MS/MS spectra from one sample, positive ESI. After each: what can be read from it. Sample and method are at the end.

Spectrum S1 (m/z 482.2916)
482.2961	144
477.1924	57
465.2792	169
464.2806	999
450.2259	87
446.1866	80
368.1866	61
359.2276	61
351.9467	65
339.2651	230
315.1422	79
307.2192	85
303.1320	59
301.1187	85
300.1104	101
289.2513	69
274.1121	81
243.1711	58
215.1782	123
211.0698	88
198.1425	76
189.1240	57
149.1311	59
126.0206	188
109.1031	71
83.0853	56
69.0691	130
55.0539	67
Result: Losses from the precursor: H2O to 464.2806. Small ions: 83.0853 C6H11+, 69.0691 C5H9+, 55.0539 C4H7+. No confident formula. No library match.

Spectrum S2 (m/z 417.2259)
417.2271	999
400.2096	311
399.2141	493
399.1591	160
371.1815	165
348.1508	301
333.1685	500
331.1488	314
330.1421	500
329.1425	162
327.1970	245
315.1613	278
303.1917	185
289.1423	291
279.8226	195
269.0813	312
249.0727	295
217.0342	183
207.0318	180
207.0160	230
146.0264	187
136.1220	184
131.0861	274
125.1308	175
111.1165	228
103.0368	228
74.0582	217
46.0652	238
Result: Losses from the precursor: H2O to 399.2141, C2H6O to 371.1815. Small ions: 131.0861 C10H11+, 111.1165 C8H15+, 46.0652 C2H8N+. No confident formula. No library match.

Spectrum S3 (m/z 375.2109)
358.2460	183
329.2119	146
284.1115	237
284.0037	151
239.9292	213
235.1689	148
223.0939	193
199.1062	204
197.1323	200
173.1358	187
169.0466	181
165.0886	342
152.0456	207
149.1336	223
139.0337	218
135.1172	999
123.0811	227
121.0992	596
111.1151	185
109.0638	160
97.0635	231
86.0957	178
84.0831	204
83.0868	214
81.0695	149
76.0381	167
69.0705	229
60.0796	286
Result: Small ions: 135.1172 C10H15+, 123.0811 C8H11O+, 86.0957 C5H12N+, 81.0695 C6H9+, 76.0381 C2H6NO2+, 69.0705 C5H9+, 60.0796 C3H10N+. No confident formula. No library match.

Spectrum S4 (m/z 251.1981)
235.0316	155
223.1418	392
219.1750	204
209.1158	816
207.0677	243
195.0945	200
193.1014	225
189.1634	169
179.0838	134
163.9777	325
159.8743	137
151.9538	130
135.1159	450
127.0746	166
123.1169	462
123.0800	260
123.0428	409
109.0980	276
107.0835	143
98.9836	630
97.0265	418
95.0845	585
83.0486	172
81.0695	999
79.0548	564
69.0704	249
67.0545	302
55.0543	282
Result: Tentative composition C14H28NaO2+.
Candidates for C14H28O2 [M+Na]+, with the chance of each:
- Myristic acid, CCCCCCCCCCCCCC(=O)O, p=32%
- other, p=68%
Annotated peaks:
- m/z 55.0543 C4H7+
- m/z 67.0545 C5H7+
- m/z 69.0704 C5H9+
- m/z 79.0548 C6H7+
- m/z 81.0695 C6H9+
- m/z 83.0486 C5H7O+
- m/z 95.0845 C7H11+
- m/z 97.0265 C3H6NaO2+
- m/z 123.1169 C9H15+
- m/z 135.1159 C10H15+

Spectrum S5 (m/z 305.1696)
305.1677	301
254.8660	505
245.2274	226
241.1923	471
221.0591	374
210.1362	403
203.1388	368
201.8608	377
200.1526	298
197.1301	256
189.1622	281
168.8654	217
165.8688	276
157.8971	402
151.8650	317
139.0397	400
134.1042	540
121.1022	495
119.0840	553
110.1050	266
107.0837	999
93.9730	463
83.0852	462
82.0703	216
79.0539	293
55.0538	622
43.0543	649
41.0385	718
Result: Small ions: 121.1022 C9H13+, 83.0852 C6H11+, 79.0539 C6H7+, 55.0538 C4H7+, 43.0543 C3H7+, 41.0385 C3H5+. No confident formula. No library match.

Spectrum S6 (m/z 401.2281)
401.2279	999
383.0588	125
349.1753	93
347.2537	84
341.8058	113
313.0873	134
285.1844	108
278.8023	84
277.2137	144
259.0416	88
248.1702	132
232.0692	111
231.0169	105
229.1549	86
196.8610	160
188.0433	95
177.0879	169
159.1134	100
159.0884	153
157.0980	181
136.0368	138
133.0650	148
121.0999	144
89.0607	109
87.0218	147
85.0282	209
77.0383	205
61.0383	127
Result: Small ions: 89.0607 C4H9O2+, 85.0282 C4H5O2+, 77.0383 C6H5+. Candidate ion formulas, none certain: C19H33N2O7+ 0.11. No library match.

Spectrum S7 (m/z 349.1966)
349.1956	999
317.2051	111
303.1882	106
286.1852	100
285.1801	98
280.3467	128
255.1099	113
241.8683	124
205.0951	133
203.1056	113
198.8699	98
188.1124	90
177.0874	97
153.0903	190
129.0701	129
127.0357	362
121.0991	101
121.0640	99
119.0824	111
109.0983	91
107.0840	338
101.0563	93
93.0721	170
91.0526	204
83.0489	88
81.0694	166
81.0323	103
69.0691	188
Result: Losses from the precursor: CH2O2 + H2O to 285.1801. Small ions: 129.0701 C10H9+, 81.0694 C6H9+, 69.0691 C5H9+. No confident formula. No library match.

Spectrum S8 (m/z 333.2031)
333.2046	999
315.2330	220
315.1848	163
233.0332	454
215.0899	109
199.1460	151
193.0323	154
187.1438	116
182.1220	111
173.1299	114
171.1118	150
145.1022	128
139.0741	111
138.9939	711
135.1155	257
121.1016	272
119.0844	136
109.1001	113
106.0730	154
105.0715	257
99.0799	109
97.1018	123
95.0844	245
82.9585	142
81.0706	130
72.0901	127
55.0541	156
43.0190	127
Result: Tentative composition C18H30NaO4+. This spectrum alone may not be enough to confirm it.

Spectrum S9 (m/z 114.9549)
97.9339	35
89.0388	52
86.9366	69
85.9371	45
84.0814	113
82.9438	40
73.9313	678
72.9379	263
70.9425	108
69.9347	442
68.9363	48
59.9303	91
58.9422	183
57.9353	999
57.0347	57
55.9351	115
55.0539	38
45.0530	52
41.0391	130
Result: Reads as inorganic or metal-containing ion.

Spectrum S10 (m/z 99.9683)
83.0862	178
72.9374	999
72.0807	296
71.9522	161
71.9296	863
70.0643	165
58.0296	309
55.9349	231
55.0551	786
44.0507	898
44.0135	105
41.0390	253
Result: No confident formula. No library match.

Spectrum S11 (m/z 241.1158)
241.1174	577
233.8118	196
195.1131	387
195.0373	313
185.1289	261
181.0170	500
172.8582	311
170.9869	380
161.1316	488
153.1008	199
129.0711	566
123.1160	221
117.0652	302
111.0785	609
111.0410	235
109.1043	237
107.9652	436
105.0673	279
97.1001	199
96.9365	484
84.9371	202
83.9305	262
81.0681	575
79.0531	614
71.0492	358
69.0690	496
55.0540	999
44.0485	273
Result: Small ions: 117.0652 C4H9N2O2+, 97.1001 C7H13+, 69.0690 C5H9+, 55.0540 C4H7+, 44.0485 C2H6N+. No confident formula. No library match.

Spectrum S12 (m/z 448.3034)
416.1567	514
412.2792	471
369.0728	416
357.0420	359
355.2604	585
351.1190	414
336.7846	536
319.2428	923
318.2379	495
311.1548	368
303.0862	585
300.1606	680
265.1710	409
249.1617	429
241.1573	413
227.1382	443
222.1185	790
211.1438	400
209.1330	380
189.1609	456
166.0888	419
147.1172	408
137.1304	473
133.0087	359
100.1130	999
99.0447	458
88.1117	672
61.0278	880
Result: Losses from the precursor: 2 H2O to 412.2792. Small ions: 147.1172 C11H15+, 100.1130 C6H14N+, 99.0447 C5H7O2+, 88.1117 C5H14N+, 61.0278 C2H5O2+. No confident formula. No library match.

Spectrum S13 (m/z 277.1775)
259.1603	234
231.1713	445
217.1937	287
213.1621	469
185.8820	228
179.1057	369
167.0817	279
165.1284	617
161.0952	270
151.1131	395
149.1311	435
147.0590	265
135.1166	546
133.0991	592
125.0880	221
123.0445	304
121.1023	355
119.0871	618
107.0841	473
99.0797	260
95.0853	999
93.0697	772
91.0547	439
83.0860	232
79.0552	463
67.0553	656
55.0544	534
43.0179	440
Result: Tentative composition C15H26NaO3+.
Annotated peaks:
- m/z 43.0179 C2H3O+
- m/z 55.0544 C4H7+
- m/z 67.0553 C5H7+
- m/z 79.0552 C6H7+
- m/z 83.0860 C6H11+
- m/z 91.0547 C7H7+
- m/z 93.0697 C7H9+
- m/z 95.0853 C7H11+
- m/z 99.0797 C6H11O+
- m/z 123.0445 C7H7O2+
- m/z 135.1166 C10H15+
- m/z 149.1311 C11H17+
- m/z 165.1284 C11H17O+
- m/z 179.1057 C11H15O2+ (loss of C4H11NaO)
- m/z 231.1713 C14H24NaO+ (loss of CH2O2)

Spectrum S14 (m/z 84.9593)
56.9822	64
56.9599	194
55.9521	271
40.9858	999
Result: Reads as inorganic or metal-containing ion.

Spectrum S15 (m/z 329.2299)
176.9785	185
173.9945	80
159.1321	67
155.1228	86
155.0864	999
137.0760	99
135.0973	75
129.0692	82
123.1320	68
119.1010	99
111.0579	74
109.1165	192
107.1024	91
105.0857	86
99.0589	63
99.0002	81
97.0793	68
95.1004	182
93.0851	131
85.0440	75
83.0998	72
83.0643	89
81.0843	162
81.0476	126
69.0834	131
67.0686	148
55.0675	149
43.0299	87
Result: Small ions: 155.0864 C12H11+, 129.0692 C10H9+. No confident formula. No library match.

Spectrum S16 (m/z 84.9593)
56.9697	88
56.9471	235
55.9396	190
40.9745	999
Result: Reads as inorganic or metal-containing ion.

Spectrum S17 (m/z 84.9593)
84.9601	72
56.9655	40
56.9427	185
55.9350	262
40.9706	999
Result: Reads as inorganic or metal-containing ion.

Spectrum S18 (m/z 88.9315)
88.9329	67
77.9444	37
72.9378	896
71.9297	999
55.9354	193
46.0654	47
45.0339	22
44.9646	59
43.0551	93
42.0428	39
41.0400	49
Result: Reads as inorganic or metal-containing ion.

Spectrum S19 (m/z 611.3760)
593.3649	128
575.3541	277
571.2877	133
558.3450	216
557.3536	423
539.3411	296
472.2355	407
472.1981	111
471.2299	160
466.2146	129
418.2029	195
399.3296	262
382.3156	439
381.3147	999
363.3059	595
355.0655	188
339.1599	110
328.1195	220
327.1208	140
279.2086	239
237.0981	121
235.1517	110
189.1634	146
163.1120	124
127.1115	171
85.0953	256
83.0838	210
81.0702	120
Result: Losses from the precursor: H2O to 593.3649, 2 H2O to 575.3541. Small ions: 81.0702 C6H9+. No confident formula. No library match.

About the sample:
Source: Homo sapiens
Mass spectrometer: 6545 Q-TOF LC/MS
Study: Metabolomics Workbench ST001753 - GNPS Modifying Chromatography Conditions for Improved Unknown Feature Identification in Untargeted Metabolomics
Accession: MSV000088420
